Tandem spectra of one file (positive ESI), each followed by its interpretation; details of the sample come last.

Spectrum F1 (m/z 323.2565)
83.0874|0.02, 85.1020|0.01 (C6H13+), 97.0639|0.01, 97.1034|0.02, 107.0874|0.01, 111.0801|0.01 (C7H11O+), 111.1167|0.01 (C8H15+), 115.0739|0.01, 121.1035|0.01, 123.1180|0.01 (C9H15+), 125.0959|0.01 (C8H13O+), 127.1488|0.01 (C9H19+), 129.0915|0.01 (C7H13O2+), 135.1160|0.02, 137.1302|0.01, 139.1128|0.01 (C9H15O+), 143.1093|0.01, 149.1335|0.02 (C11H17+), 153.1322|0.01, 163.1473|0.01, 167.1442|0.01 (C11H19O+), 177.1642|0.01 (C13H21+), 181.1591|0.01 (C12H21O+), 185.1537|0.01 (C11H21O2+), 191.1816|0.01, 195.1734|0.01 (C11H24NaO+), 199.1704|0.01 (C12H23O2+), 209.1909|0.01 (C14H25O+), 213.1880|0.01, 227.2049|0.01, 247.2419|0.04, 265.2536|0.07 (C18H33O+ (H3NaO2 lost)), 266.2531|0.01, 283.2620|0.12 (C18H35O2+ (HNaO lost)), 284.2700|0.02, 323.2564|1.00 (precursor)
Assignment: Tentative composition C18H36NaO3+. Estimated probability 0.85. RT = 6.3 min

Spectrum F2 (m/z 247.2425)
81.0714|0.11, 83.0833|0.02, 92.8986|0.02, 93.0700|0.11 (C7H9+), 95.0863|0.12 (C7H11+), 107.0844|0.16, 108.0911|0.03, 109.1015|0.07 (C8H13+), 121.1016|0.16 (C9H13+), 122.1062|0.05, 123.1163|0.02 (C9H15+), 124.0660|0.02, 124.0872|0.02, 125.1317|0.03 (C9H17+), 135.1165|0.24 (C10H15+), 137.1352|0.13, 149.1308|0.07, 163.1450|0.08, 165.1570|0.04, 166.1765|0.03, 177.1669|0.03, 178.1568|0.03, 179.1788|0.02 (C13H23+ (C5H8 lost)), 184.0989|0.02, 190.0945|0.02, 190.1730|0.02, 191.1806|0.10 (C14H23+ (C4H8 lost)), 192.1738|0.02, 228.0796|0.02, 245.0909|0.02, 247.2419|1.00 (precursor)
Assignment: Ion formula C18H31+; adduct and structure open. A better scan would help confirm this. Estimated probability 0.95. RT = 6.4 min

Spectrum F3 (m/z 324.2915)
81.0712|0.10 (C6H9+), 83.0849|0.06 (C6H11+), 85.1031|0.09, 95.0871|0.07 (C7H11+), 97.1012|0.07 (C7H13+), 111.1177|0.12 (C8H15+), 115.0776|0.05, 121.1006|0.06 (C9H13+), 125.0953|0.07 (C8H13O+), 129.0916|0.06 (C7H13O2+), 135.1171|0.07 (C10H15+), 137.1311|0.09, 139.1106|0.10, 141.1622|0.05, 143.1052|0.06, 149.1338|0.08 (C11H17+), 151.1449|0.07, 153.1249|0.10, 157.1236|0.08 (C9H17O2+), 163.1467|0.13, 181.1611|0.12, 185.1533|0.08 (C11H21O2+), 191.1851|0.07, 195.1731|0.05, 199.1679|0.11, 209.2025|0.05, 213.1862|0.10 (C13H25O2+), 247.2429|0.25 (C18H31+ (C2H7NO2 lost)), 248.2464|0.11, 263.2331|0.06, 265.2538|0.37 (C18H33O+ (C2H5NO lost)), 266.2544|0.15, 283.2625|0.82 (C18H35O2+ (C2H3N lost)), 284.2663|0.33, 307.2636|0.07 (C20H35O2+ (NH3 lost)), 324.2883|1.00 (precursor)
Assignment: Tentative composition C20H38NO2+. Estimated probability 0.64. RT = 6.4 min

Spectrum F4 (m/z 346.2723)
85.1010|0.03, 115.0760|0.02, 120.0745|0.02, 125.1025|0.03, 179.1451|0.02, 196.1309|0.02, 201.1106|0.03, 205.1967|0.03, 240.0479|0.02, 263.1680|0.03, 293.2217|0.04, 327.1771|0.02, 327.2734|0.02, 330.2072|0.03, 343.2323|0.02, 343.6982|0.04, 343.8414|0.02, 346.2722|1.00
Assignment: Tentative composition C22H36NO2+. A better scan would help confirm this. RT = 6.4 min

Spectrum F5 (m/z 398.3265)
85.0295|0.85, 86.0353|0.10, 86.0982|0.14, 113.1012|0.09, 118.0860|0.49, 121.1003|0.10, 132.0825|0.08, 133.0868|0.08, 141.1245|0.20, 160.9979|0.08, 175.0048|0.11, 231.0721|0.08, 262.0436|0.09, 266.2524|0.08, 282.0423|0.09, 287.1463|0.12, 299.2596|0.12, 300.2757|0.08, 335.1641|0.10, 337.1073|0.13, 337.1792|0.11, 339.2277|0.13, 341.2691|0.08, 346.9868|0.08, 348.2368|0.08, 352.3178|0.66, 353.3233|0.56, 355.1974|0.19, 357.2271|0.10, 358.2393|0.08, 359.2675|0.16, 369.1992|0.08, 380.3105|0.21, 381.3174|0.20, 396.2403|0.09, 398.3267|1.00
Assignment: Tentative composition C23H44NO4+. RT = 6.4 min

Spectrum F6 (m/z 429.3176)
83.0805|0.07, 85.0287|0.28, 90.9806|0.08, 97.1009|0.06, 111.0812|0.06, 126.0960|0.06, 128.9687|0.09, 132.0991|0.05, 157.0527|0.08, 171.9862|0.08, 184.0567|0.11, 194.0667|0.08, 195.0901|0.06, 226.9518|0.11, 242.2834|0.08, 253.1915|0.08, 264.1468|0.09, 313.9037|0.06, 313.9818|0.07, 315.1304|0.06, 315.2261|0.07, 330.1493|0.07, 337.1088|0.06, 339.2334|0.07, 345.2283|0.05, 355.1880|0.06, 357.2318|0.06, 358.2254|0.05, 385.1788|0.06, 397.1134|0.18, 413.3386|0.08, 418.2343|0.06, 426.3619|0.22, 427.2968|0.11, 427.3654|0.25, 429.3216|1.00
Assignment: By mass alone: 97.1009 C7H13+, 85.0287 C4H5O2+. No formula scored well. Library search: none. RT = 6.4 min

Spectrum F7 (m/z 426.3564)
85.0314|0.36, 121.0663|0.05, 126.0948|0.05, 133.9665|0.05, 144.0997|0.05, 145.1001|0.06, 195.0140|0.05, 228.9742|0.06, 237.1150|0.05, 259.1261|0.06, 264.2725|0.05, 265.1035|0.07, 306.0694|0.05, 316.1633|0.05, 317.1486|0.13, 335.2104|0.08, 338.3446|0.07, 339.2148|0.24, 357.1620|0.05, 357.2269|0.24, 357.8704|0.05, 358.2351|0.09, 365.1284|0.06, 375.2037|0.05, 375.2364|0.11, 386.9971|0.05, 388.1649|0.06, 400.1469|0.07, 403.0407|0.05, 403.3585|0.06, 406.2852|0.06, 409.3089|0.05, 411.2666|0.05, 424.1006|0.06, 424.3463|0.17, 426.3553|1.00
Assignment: By mass alone: 121.0663 C8H9O+. No formula scored well. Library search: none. RT = 6.4 min

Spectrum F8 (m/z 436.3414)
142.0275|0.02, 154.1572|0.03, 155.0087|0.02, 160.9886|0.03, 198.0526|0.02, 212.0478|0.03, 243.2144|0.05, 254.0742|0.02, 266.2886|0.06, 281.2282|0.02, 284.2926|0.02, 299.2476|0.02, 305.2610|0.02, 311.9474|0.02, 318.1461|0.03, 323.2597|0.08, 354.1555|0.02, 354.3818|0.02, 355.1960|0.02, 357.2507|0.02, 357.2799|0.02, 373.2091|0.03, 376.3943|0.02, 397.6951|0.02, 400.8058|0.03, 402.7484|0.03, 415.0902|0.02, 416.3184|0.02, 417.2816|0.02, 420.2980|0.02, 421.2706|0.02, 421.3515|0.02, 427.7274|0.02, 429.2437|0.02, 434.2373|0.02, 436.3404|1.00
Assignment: Tentative composition C26H46NO4+. A better scan would help confirm this. RT = 6.4 min

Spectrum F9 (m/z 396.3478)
81.0699|0.05 (C6H9+), 83.0919|0.04, 84.0906|0.04, 85.0295|0.11 (C4H5O2+), 86.0974|0.59 (C5H12N+), 87.1019|0.05, 95.0859|0.06 (C7H11+), 107.0863|0.04, 109.1013|0.05 (C8H13+), 111.1209|0.09, 132.1031|1.00 (C6H14NO2+), 133.1055|0.11, 135.1219|0.06, 144.0986|0.04, 149.0212|0.04, 154.0874|0.04 (C8H12NO2+), 181.1317|0.06, 197.9589|0.06, 220.0536|0.03, 229.1324|0.03, 257.0874|0.04, 265.2245|0.04, 265.2538|0.03, 294.2858|0.04, 329.2052|0.04, 339.1385|0.04, 350.3519|0.08, 352.1790|0.04, 353.0060|0.04, 355.1224|0.04, 355.2065|0.08, 356.1880|0.05, 360.2219|0.05, 365.0988|0.05, 390.2170|0.04, 394.3182|0.04
Assignment: Likely the lipid FA 18:1 amide of leucine (C24H45NO3, [M+H]+). Estimated probability 0.74. RT = 6.5 min

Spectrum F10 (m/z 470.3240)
93.0696|0.04 (C7H9+), 95.0902|0.05, 130.0459|0.04, 147.0490|0.05, 151.1493|0.04 (C11H19+), 156.0777|0.04 (C9H11NNa+), 169.0380|0.04 (C7H7NO4+•), 173.1004|0.05, 174.9564|0.04, 188.0683|0.14 (C9H11NNaO2+), 253.2540|0.03 (C17H33O+), 255.7433|0.03, 295.2242|0.04 (C16H32NaO3+), 297.3017|0.03, 299.2585|0.11 (C18H35O3+), 304.2770|0.06, 327.2841|0.06, 328.2981|0.04 (C21H39NNa+), 335.8547|0.03, 337.1615|0.04, 337.2043|0.05, 338.2073|0.03, 344.2192|0.04 (C19H31NNaO3+), 355.2147|0.05 (C20H30NNaO3+•), 356.2226|0.08 (C20H31NNaO3+), 367.2599|0.04 (C23H36NaO2+), 373.2262|0.22 (C20H32NNaO4+•), 375.2051|0.03, 408.2816|0.03, 434.3187|0.03, 451.3734|0.10, 452.3153|0.03 (C27H43NNaO3+ (H2O lost)), 458.7282|0.03, 468.2193|0.04, 468.3054|0.12, 470.3273|1.00 (precursor)
Assignment: Tentative composition C27H45NNaO4+. This ion alone may not settle the call. Estimated probability 0.81. RT = 6.5 min

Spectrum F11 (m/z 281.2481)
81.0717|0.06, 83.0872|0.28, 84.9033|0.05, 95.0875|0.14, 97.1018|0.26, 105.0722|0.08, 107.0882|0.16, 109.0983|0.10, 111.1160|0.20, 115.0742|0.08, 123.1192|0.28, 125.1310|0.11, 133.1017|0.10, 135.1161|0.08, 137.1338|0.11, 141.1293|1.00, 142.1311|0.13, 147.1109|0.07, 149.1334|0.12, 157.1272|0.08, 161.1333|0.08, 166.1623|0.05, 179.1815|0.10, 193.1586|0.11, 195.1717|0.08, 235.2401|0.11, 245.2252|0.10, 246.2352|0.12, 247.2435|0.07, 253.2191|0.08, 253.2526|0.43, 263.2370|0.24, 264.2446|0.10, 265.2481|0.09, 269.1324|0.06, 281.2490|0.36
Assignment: Ion formula C18H33O2+; adduct and structure open. A better scan would help confirm this. RT = 6.5 min

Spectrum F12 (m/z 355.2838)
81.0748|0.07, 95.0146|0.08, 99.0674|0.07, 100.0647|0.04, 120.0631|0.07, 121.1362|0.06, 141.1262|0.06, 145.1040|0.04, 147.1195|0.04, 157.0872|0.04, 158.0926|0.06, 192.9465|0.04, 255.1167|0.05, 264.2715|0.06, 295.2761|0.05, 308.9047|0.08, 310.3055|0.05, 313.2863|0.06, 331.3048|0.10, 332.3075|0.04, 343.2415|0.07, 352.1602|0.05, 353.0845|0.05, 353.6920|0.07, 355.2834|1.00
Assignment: Tentative composition C21H39O4+. A better scan would help confirm this. RT = 6.6 min

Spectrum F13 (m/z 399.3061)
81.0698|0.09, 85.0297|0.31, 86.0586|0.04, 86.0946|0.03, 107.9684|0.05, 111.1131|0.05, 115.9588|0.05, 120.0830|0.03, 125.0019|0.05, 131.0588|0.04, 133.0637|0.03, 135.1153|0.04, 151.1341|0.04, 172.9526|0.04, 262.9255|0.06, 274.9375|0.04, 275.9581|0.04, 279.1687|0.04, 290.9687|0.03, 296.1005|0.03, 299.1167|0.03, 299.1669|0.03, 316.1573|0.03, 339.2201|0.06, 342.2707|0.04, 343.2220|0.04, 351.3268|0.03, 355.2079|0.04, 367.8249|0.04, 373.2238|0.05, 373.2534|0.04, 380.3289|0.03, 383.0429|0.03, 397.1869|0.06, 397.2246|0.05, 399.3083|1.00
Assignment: By mass alone: 85.0297 C4H5O2+, 81.0698 C6H9+. No formula scored well. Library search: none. RT = 6.6 min

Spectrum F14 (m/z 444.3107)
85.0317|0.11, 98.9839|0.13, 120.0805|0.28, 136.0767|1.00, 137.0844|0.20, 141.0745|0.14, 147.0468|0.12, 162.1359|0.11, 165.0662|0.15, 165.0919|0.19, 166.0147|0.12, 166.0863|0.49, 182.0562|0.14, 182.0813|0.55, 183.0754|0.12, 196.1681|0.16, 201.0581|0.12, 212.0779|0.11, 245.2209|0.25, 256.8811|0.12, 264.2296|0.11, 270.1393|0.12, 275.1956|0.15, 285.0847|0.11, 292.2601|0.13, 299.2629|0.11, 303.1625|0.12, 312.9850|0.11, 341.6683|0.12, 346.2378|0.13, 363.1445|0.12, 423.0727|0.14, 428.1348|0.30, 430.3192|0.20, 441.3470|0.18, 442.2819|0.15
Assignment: A weak lead: FA 18:2 amide of tyrosine, C27H41NO4, [M+H]+. RT = 6.6 min

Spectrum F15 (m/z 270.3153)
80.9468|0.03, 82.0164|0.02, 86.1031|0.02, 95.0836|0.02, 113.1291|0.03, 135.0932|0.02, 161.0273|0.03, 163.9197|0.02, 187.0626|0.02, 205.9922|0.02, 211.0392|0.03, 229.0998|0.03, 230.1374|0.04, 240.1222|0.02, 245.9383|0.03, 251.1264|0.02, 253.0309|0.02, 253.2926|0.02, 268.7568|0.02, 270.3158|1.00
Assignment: Tentative composition C18H40N+. RT = 6.6 min

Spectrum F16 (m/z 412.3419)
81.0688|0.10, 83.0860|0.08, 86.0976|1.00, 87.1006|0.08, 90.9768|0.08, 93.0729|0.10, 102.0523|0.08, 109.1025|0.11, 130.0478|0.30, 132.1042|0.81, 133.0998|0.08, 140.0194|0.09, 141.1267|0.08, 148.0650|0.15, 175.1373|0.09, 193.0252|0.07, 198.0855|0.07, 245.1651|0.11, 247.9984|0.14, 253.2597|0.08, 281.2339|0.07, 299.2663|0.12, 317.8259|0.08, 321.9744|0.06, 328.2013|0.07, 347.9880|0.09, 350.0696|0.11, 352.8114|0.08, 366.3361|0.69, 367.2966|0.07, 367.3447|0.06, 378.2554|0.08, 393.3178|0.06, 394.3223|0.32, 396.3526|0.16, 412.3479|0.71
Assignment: Precursor loses CH2O2 to 366.3361. By mass alone: 109.1025 C8H13+, 86.0976 C5H12N+, 83.0860 C6H11+. No formula scored well. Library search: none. RT = 6.6 min

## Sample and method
Sample origin: Homo sapiens
MS platform: impact
Preparation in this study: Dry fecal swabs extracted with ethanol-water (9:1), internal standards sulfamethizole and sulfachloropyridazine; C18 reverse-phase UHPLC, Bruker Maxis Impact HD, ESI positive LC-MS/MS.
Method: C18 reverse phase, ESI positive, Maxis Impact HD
Extract: ethanol-water (9:1)
Clinical group: healthy
Time: day 2
Material: feces
Dataset: Malawi Legume Study
Tags: Stool, metabolomics
MassIVE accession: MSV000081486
